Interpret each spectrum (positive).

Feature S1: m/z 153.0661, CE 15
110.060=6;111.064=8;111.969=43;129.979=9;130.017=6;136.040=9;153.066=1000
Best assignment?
Composition C7H9N2O2+; not identified further.

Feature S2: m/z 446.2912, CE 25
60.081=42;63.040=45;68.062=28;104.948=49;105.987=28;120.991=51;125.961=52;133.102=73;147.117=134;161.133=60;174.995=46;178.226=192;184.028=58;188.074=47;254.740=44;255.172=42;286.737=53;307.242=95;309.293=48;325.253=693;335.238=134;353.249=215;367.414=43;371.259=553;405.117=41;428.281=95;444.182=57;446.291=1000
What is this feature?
C26H40NO5+; most likely C26H39NO5 as [M+H]+. No structure assigned.
Fragment ions: 446.291 precursor; 428.281 C26H38NO4+ loss of H2O; 371.259 C24H35O3+ loss of C2H5NO2; 335.238 C24H31O+; 325.253 C23H33O+; 307.242 C23H31+; 161.133 C12H17+; 147.117 C11H15+; 133.102 C10H13+; 60.081 C3H10N+

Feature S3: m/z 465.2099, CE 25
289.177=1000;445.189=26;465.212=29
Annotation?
Best ion formula, uncertain: C22H34NaO9+. This scan alone may not settle the call.
Fragment ions: 465.212 precursor; 289.177 C16H26NaO3+

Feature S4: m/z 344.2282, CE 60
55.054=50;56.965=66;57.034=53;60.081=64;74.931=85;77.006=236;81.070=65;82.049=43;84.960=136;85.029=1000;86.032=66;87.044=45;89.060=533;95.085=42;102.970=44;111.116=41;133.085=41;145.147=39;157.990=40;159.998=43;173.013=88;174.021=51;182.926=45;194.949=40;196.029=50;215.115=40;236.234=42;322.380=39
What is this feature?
Tentatively heptaethylene glycol, OCCOCCOCCOCCOCCOCCOCCO (C14H30O8, [M+NH4]+).
Structure candidates for C14H30O8 [M+NH4]+, most likely first: heptaethylene glycol, OCCOCCOCCOCCOCCOCCOCCO 0.68; something else 0.32
Fragment ions: 133.085 C6H13O3+; 95.085 C7H11+; 89.060 C4H9O2+; 87.044 C4H7O2+; 85.029 C4H5O2+; 81.070 C6H9+; 57.034 C3H5O+; 55.054 C4H7+

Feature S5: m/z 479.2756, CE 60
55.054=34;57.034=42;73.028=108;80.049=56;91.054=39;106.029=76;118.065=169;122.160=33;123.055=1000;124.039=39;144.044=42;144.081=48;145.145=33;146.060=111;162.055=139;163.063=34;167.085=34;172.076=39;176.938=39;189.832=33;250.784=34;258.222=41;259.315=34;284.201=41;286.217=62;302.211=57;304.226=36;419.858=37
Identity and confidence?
Best ion formula, uncertain: C25H39N2O7+.
Fragment ions: 286.217 C19H28NO+; 284.201 C19H26NO+; 258.222 C18H28N+; 162.055 C9H8NO2+; 146.060 C9H8NO+; 144.081 C10H10N+; 144.044 C9H6NO+; 123.055 C6H7N2O+; 118.065 C8H8N+; 106.029 C6H4NO+; 80.049 C5H6N+; 73.028 C3H5O2+; 57.034 C3H5O+

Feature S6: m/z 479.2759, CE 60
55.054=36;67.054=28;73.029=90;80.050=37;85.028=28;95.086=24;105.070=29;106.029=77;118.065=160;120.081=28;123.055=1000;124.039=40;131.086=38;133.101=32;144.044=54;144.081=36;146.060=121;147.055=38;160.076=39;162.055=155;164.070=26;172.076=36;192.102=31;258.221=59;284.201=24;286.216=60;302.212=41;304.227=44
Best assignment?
Best ion formula, uncertain: C25H39N2O7+.
Fragment ions: 304.227 C19H30NO2+; 302.212 C19H28NO2+; 286.216 C19H28NO+; 258.221 C18H28N+; 162.055 C9H8NO2+; 146.060 C9H8NO+; 144.044 C9H6NO+; 124.039 C6H6NO2+; 123.055 C6H7N2O+; 118.065 C8H8N+; 106.029 C6H4NO+; 73.029 C3H5O2+

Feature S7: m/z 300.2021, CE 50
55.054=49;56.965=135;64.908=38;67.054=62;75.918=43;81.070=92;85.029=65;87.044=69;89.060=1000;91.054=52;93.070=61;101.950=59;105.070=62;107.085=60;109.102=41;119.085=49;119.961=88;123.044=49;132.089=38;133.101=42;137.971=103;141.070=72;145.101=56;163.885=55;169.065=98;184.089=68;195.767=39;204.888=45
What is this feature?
Tentatively Hexaethylene glycol, OCCOCCOCCOCCOCCOCCO (C12H26O7, [M+NH4]+). This scan alone may not settle the call.
Structure candidates for C12H26O7 [M+NH4]+, most likely first: Hexaethylene glycol, OCCOCCOCCOCCOCCOCCO 0.57; something else 0.43
Fragment ions: 145.101 C11H13+; 141.070 C11H9+; 133.101 C10H13+; 123.044 C7H7O2+; 119.085 C9H11+; 109.102 C8H13+; 107.085 C8H11+; 105.070 C8H9+; 93.070 C7H9+; 91.054 C7H7+; 89.060 C4H9O2+; 87.044 C4H7O2+; 85.029 C4H5O2+; 81.070 C6H9+; 67.054 C5H7+; 55.054 C4H7+

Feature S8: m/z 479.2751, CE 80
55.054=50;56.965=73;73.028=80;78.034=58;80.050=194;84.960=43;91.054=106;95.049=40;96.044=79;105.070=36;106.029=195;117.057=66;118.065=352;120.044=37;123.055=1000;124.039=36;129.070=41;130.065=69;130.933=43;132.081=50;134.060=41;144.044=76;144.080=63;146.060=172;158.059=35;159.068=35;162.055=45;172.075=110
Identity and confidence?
Best ion formula, uncertain: C25H39N2O7+.
Fragment ions: 172.075 C11H10NO+; 162.055 C9H8NO2+; 146.060 C9H8NO+; 144.080 C10H10N+; 144.044 C9H6NO+; 134.060 C8H8NO+; 132.081 C9H10N+; 130.065 C9H8N+; 129.070 C10H9+; 123.055 C6H7N2O+; 118.065 C8H8N+; 106.029 C6H4NO+; 96.044 C5H6NO+; 95.049 C6H7O+; 91.054 C7H7+; 80.050 C5H6N+; 78.034 C5H4N+; 73.028 C3H5O2+; 55.054 C4H7+

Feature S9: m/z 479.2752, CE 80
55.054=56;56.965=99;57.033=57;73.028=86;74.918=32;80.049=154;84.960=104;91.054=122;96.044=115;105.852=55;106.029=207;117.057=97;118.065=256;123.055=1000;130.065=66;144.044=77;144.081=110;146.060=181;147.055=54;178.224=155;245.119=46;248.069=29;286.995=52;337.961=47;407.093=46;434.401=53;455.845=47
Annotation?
Best ion formula, uncertain: C25H39N2O7+.
Fragment ions: 245.119 C15H17O3+; 147.055 C8H7N2O+; 146.060 C9H8NO+; 144.081 C10H10N+; 144.044 C9H6NO+; 130.065 C9H8N+; 123.055 C6H7N2O+; 118.065 C8H8N+; 106.029 C6H4NO+; 96.044 C5H6NO+; 91.054 C7H7+; 80.049 C5H6N+; 73.028 C3H5O2+; 57.033 C3H5O+; 55.054 C4H7+

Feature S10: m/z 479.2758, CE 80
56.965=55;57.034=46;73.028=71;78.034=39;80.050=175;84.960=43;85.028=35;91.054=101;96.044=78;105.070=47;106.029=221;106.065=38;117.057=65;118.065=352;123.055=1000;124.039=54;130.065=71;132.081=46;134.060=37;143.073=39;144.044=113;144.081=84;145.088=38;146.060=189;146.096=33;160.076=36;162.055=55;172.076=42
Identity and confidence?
Best ion formula, uncertain: C25H39N2O7+.
Fragment ions: 172.076 C11H10NO+; 162.055 C9H8NO2+; 146.060 C9H8NO+; 144.081 C10H10N+; 144.044 C9H6NO+; 132.081 C9H10N+; 130.065 C9H8N+; 124.039 C6H6NO2+; 123.055 C6H7N2O+; 118.065 C8H8N+; 106.029 C6H4NO+; 105.070 C8H9+; 96.044 C5H6NO+; 91.054 C7H7+; 80.050 C5H6N+; 73.028 C3H5O2+; 57.034 C3H5O+

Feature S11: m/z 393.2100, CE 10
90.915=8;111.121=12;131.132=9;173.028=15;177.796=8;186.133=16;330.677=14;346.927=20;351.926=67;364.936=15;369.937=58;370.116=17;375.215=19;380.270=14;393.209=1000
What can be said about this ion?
Best ion formula, uncertain: C16H34NaO9+. This ion alone may not settle the call.

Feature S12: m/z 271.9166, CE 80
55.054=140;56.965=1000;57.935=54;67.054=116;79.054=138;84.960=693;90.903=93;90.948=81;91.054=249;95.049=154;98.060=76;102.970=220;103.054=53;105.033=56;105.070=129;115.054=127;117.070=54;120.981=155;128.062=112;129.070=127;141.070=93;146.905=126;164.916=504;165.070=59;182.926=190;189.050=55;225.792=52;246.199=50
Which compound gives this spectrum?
Likely inorganic or metal-containing ion.

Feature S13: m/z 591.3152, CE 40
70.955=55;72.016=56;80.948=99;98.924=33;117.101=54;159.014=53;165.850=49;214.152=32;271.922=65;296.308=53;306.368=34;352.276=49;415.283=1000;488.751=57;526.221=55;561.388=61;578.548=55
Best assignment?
Best ion formula, uncertain: C30H48NaO10+.
Fragment ions: 415.283 C24H40NaO4+; 159.014 C2H7O8+

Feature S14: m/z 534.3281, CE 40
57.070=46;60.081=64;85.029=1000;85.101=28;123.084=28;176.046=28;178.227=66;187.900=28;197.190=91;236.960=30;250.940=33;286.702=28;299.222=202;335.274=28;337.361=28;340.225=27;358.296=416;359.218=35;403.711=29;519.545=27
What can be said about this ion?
Neutral losses: C6H8O6 to 358.296. Ranked ion formulas (unconfirmed): C26H48NO10+, score 0.59. Assuming C26H48NO10+: peaks explained: 358.296 C20H40NO4+, 299.222 C17H31O4+, 197.190 C13H25O+, 85.029 C4H5O2+, 57.070 C4H9+. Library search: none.

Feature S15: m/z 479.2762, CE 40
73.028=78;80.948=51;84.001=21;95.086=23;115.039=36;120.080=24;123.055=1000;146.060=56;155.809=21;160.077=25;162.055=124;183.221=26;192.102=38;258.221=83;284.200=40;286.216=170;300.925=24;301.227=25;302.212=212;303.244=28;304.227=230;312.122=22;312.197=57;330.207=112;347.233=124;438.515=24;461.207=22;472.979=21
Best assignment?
Best ion formula, uncertain: C25H39N2O7+.
Fragment ions: 347.233 C20H31N2O3+; 330.207 C20H28NO3+; 312.197 C20H26NO2+; 304.227 C19H30NO2+; 302.212 C19H28NO2+; 286.216 C19H28NO+; 258.221 C18H28N+; 162.055 C9H8NO2+; 146.060 C9H8NO+; 123.055 C6H7N2O+; 73.028 C3H5O2+

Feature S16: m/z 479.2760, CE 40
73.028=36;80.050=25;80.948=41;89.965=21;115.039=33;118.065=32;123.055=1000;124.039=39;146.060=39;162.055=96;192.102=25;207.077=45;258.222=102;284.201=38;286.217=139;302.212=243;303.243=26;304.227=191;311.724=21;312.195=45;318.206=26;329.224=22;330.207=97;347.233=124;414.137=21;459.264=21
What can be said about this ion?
Best ion formula, uncertain: C25H39N2O7+.
Fragment ions: 347.233 C20H31N2O3+; 330.207 C20H28NO3+; 304.227 C19H30NO2+; 302.212 C19H28NO2+; 286.217 C19H28NO+; 258.222 C18H28N+; 207.077 C10H11N2O3+; 162.055 C9H8NO2+; 123.055 C6H7N2O+

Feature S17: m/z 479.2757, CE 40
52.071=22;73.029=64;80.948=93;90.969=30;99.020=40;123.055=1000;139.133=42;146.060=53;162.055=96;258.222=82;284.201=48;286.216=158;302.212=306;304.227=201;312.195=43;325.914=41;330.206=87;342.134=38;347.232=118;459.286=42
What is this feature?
Best ion formula, uncertain: C25H39N2O7+.
Fragment ions: 330.206 C20H28NO3+; 302.212 C19H28NO2+; 286.216 C19H28NO+; 284.201 C19H26NO+; 258.222 C18H28N+; 162.055 C9H8NO2+; 146.060 C9H8NO+; 123.055 C6H7N2O+; 73.029 C3H5O2+

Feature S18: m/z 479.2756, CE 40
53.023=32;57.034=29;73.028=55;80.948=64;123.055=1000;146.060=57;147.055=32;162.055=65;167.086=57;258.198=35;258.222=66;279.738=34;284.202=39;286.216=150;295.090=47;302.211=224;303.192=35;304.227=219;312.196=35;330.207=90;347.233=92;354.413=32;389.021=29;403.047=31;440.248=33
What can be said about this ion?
Best ion formula, uncertain: C25H39N2O7+.
Fragment ions: 347.233 C20H31N2O3+; 330.207 C20H28NO3+; 304.227 C19H30NO2+; 302.211 C19H28NO2+; 286.216 C19H28NO+; 258.222 C18H28N+; 167.086 C13H11+; 162.055 C9H8NO2+; 146.060 C9H8NO+; 123.055 C6H7N2O+; 73.028 C3H5O2+

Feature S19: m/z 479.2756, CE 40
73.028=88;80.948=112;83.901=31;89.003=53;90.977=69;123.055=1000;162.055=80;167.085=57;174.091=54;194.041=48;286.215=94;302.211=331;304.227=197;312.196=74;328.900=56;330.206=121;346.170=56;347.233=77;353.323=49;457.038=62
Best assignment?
Best ion formula, uncertain: C25H39N2O7+.
Fragment ions: 347.233 C20H31N2O3+; 330.206 C20H28NO3+; 312.196 C20H26NO2+; 304.227 C19H30NO2+; 302.211 C19H28NO2+; 174.091 C11H12NO+; 167.085 C13H11+; 162.055 C9H8NO2+; 123.055 C6H7N2O+; 73.028 C3H5O2+

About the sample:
Species named by the depositors: Homo sapiens
Title: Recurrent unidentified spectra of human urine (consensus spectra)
